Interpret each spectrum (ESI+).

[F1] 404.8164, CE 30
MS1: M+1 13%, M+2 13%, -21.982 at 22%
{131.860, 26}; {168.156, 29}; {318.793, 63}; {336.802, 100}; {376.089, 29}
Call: Likely inorganic or metal-containing ion. (p = 0.65). RT 10.2 min.

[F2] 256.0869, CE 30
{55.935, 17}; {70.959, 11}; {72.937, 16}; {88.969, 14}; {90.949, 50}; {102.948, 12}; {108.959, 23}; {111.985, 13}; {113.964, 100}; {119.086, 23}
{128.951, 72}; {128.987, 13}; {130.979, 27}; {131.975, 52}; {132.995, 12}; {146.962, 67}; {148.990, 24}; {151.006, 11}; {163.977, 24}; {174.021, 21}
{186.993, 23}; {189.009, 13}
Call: Likely iron adduct ion: FeC10H20N2O2+. (p = 0.95). RT 10.3 min.

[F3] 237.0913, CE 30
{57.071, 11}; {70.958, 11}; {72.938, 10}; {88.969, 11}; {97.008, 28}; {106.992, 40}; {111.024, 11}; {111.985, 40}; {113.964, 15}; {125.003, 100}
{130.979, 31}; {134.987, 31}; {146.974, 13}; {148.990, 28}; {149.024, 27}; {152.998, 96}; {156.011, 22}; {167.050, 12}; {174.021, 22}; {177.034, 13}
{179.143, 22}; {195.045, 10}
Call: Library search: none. No formula scored well. The spectrum may be mixed. RT 10.0 min.

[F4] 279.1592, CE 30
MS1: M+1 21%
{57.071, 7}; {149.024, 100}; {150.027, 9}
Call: [M+H]+ of C16H22O4; a weak lead is Dibutyl phthalate, CCCCOC(=O)c1ccccc1C(=O)OCCCC or something close to it. Likely class: Benzene and substituted derivatives. (p = 0.55). RT 10.0 min.
Candidates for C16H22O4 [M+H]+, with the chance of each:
  Dibutyl phthalate, CCCCOC(=O)c1ccccc1C(=O)OCCCC, p=55%
  Diisobutyl phthalate, CC(C)COC(=O)c1ccccc1C(=O)OCC(C)C, p=11%
  none of these, p=34%
Annotated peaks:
  57.071 C4H9+
  149.024 C8H5O3+

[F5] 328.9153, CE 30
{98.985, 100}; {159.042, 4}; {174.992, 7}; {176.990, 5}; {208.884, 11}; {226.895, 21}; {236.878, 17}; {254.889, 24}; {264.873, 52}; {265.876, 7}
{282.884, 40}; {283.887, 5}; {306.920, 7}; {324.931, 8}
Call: Likely inorganic or metal-containing ion. (p = 0.80) The spectrum may be mixed. RT 9.9 min.

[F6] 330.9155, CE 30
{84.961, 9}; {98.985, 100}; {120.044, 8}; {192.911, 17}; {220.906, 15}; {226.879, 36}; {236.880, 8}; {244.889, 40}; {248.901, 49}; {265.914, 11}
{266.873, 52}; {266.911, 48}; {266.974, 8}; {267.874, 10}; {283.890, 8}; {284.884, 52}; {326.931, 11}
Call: Likely inorganic or metal-containing ion. (p = 0.80). RT 10.0 min.

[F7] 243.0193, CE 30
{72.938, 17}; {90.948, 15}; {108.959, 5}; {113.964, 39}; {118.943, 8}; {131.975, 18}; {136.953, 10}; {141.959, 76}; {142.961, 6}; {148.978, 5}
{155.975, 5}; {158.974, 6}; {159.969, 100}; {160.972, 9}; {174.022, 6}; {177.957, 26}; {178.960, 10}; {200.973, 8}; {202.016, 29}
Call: Likely inorganic or metal-containing ion. (p = 0.80). RT 9.9 min.

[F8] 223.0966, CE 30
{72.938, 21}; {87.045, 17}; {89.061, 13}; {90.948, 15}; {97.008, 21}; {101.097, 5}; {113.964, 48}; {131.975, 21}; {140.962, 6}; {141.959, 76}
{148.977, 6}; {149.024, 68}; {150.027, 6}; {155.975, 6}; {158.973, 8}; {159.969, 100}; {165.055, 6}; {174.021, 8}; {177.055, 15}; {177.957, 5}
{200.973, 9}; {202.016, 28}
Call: Ion formula probably C12H15O4+. The call may need more than this one scan. Much of the strong signal is not assigned to this ion. The spectrum may be mixed. RT 10.1 min.

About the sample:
Organism listed for the study: Reticulitermes speratus
Instrument: Q Exactive
This injection: organism: Reticulitermes speratus; isolate: KF_MT548; tissue: King food
Accession: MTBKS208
